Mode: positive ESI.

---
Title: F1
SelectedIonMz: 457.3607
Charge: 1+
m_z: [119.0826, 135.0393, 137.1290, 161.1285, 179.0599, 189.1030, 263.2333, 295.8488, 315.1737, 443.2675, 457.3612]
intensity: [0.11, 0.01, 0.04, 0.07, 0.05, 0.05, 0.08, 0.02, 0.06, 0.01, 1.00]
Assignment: Formula candidates: C25H49N2O5+ 0.62. The first would be C25H48N2O5 as [M+H]+. Assuming C25H49N2O5+: fragments: 263.2333 C13H31N2O3+, 189.1030 C11H13N2O+, 161.1285 C7H17N2O2+, 135.0393 C3H7N2O4+, 119.0826 C4H11N2O2+. RT = 2.7 min

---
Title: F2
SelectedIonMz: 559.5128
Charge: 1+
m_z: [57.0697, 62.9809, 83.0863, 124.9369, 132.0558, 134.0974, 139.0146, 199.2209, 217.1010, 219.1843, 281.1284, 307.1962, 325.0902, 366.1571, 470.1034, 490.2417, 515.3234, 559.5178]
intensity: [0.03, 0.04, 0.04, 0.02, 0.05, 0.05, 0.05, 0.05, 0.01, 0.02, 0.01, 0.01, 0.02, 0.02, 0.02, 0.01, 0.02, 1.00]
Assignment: Ion formula C34H68N2NaO2+; adduct and structure open. Another ion of the same compound would help confirm this. RT = 2.8 min

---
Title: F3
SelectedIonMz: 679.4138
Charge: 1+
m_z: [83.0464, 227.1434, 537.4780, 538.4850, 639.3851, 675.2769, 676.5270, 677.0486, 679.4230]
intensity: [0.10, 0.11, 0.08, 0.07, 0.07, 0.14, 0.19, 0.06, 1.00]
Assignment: Tentative composition C39H60NaO8+. Another ion of the same compound would help confirm this. RT = 2.8 min

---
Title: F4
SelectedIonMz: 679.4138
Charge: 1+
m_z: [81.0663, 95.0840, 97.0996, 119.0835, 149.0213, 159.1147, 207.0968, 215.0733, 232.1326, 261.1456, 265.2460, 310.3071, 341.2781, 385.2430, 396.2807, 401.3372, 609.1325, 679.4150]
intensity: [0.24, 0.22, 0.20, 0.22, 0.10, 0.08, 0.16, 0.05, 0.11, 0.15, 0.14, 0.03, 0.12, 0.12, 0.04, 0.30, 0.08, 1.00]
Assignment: [M+Na]+ of C39H60O8; best candidate, uncertain: CC(C)(C)c1cc(CCC(=O)OCC(CO)(CO)COC(=O)CCc2cc(C(C)(C)C)c(O)c(C(C)(C)C)c2)cc(C(C)(C)C)c1O. Another ion of the same compound would help confirm this. Confidence 0.69. RT = 2.8 min.
Annotated peaks: 679.4150 = precursor; 341.2781 = C22H38NaO+; 215.0733 = C6H15O8+; 207.0968 = C10H16NaO3+; 97.0996 = C7H13+

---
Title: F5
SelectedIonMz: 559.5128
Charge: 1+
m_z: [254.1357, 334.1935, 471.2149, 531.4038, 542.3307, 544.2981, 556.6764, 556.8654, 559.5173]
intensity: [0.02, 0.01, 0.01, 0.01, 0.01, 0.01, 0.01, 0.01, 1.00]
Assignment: Tentative composition C34H68N2NaO2+. Another ion of the same compound would help confirm this. RT = 2.8 min

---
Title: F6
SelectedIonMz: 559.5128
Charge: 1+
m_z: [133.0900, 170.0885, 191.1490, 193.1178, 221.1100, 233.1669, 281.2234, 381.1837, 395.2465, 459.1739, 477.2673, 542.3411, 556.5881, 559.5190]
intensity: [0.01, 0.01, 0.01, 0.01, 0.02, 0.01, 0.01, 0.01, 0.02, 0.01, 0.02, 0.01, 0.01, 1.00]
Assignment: Tentative composition C34H68N2NaO2+. Another ion of the same compound would help confirm this. RT = 2.8 min

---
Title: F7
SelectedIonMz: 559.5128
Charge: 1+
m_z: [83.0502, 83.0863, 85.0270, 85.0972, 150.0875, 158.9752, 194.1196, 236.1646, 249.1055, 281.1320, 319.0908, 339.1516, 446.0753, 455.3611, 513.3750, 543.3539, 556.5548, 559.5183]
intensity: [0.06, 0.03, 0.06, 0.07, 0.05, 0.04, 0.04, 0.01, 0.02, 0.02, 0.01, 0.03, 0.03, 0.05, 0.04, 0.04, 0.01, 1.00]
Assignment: Tentative composition C34H68N2NaO2+. Another ion of the same compound would help confirm this. RT = 2.8 min

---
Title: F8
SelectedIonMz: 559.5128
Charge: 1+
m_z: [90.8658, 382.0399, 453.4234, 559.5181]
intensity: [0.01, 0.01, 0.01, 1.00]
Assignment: Ion formula C34H68N2NaO2+; adduct and structure open. Another ion of the same compound would help confirm this. RT = 2.9 min

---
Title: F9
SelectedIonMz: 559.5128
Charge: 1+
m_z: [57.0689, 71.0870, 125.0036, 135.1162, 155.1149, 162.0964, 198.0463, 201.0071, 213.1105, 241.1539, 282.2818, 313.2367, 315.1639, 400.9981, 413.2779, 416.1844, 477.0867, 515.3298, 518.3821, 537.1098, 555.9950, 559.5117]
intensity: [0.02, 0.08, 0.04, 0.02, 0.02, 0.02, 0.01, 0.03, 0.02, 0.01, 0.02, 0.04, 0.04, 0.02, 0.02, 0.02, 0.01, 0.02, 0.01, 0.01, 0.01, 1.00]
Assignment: Ion formula C34H68N2NaO2+; adduct and structure open. Another ion of the same compound would help confirm this. RT = 2.9 min

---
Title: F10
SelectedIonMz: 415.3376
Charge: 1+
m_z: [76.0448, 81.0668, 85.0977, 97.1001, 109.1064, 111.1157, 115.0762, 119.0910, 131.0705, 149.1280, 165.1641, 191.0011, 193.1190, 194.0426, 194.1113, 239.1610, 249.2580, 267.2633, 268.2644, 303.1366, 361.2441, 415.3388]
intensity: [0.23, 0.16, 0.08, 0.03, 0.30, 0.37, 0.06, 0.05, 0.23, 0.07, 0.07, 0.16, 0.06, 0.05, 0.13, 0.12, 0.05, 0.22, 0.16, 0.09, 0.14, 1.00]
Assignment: Ion formula C24H47O5+; adduct and structure open. This scan alone may not settle the call. RT = 2.9 min

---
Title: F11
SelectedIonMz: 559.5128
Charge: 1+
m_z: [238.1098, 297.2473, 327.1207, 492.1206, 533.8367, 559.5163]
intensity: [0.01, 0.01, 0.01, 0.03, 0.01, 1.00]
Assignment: Ion formula C34H68N2NaO2+; adduct and structure open. Another ion of the same compound would help confirm this. RT = 2.9 min

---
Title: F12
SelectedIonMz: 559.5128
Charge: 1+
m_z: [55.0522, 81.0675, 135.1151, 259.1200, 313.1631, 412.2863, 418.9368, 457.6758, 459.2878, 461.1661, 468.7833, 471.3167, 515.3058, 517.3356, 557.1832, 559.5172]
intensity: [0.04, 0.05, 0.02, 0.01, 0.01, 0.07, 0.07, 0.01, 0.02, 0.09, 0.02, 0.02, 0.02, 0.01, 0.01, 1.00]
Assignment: Tentative composition C34H68N2NaO2+. Another ion of the same compound would help confirm this. RT = 2.9 min

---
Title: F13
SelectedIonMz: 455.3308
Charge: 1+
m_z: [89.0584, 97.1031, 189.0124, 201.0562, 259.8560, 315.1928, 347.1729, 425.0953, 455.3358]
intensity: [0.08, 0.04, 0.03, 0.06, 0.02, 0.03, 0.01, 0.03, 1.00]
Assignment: Tentative composition C24H48NaO6+. This scan alone may not settle the call. RT = 2.9 min

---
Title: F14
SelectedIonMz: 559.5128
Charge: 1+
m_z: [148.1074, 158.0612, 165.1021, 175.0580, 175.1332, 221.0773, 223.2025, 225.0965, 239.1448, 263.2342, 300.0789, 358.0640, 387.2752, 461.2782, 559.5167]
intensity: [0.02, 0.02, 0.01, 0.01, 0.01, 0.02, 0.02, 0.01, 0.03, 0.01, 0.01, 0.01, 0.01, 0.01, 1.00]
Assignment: Ion formula C34H68N2NaO2+; adduct and structure open. Another ion of the same compound would help confirm this. RT = 2.9 min

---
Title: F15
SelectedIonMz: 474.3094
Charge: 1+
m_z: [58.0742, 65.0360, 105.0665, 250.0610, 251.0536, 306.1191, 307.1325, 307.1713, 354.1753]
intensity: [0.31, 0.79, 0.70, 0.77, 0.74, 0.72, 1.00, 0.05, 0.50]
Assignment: Tentative composition C28H45NO3P+. This scan alone may not settle the call. Much of the strong signal is not assigned to this ion. RT = 3.0 min

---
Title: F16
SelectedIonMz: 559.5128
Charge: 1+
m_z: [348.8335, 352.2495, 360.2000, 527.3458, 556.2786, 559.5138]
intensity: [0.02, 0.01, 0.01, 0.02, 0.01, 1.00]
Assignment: Tentative composition C34H68N2NaO2+. Another ion of the same compound would help confirm this. RT = 3.0 min

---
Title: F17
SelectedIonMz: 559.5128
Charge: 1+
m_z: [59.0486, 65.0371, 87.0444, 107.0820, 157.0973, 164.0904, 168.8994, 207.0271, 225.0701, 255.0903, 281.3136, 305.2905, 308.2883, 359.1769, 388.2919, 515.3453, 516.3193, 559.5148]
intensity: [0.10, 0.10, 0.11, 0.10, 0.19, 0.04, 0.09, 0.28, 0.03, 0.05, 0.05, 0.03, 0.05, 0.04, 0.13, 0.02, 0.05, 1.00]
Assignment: By mass alone: 87.0444 C4H7O2+, 59.0486 C3H7O+. RT = 3.0 min

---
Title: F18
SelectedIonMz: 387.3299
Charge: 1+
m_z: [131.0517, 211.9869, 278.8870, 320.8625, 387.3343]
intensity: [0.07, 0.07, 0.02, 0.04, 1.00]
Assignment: Ion formula C23H44N2NaO+; adduct and structure open. Another ion of the same compound would help confirm this. RT = 3.1 min

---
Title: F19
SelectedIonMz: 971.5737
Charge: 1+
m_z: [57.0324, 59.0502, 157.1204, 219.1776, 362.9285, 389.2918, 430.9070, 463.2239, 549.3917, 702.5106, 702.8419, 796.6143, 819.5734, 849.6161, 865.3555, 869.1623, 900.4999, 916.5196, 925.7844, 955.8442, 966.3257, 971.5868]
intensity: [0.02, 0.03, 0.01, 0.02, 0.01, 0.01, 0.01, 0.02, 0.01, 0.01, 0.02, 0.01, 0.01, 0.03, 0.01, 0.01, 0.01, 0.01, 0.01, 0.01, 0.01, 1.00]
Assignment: By mass alone: 59.0502 C3H7O+, 57.0324 C3H5O+. RT = 3.1 min

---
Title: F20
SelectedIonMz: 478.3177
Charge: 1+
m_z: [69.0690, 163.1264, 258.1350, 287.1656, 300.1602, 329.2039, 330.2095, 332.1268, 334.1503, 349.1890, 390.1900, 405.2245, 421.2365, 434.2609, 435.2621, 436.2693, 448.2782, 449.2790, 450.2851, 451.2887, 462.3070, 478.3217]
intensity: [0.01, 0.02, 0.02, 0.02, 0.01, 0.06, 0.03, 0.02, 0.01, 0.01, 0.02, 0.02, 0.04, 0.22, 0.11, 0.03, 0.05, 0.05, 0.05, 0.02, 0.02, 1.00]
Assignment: Ion C33H40N3+, likely [M+H]+ of C33H39N3; structure open. Likely class: Benzene and substituted derivatives. Confidence 0.83. RT = 3.2 min.
Candidates, with the chance of each: CCN=C1C=CC(=C(c2ccc(N(CC)CC)cc2)c2ccc(N(CC)CC)cc2)c2ccccc21 as [M+H]+ (0.53); cascade blue, CCNc1cc(C(=C2C=CC(=[N+](CC)CC)C=C2)c2ccc(N(CC)CC)cc2)cc2ccccc12 as [M]+ (0.08); CCN=C1C=C(c2ccc(N(CC)CC)cc2)C(=Cc2ccc(N(CC)CC)cc2)c2ccccc21 as [M+H]+ (0.06); something else (0.33)
Annotated peaks: 478.3217 = precursor; 450.2851 = C31H36N3+; 436.2693 = C30H34N3+; 434.2609 = C30H32N3+; 69.0690 = C5H9+

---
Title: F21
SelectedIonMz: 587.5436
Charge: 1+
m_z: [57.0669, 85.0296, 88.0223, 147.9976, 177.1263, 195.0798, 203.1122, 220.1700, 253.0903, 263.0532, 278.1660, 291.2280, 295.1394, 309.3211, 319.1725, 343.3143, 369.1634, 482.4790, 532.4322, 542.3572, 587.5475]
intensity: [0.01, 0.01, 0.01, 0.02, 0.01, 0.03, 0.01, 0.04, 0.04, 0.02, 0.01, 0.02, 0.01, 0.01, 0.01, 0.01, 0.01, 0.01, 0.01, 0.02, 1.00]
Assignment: Ion formula C36H72N2NaO2+; adduct and structure open. Another ion of the same compound would help confirm this. RT = 3.2 min

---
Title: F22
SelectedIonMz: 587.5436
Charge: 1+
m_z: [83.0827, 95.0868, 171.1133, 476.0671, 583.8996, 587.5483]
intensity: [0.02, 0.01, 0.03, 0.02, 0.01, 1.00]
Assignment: Ion C36H72N2NaO2+, likely [M+Na]+ of C36H72N2O2; structure open. Another ion of the same compound would help confirm this. Confidence 0.71. RT = 3.2 min.
Annotated peaks: 587.5483 = precursor; 95.0868 = C7H11+

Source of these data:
Sample origin: Antarctic bacteria
MS platform: Agilent QTOF
Dataset: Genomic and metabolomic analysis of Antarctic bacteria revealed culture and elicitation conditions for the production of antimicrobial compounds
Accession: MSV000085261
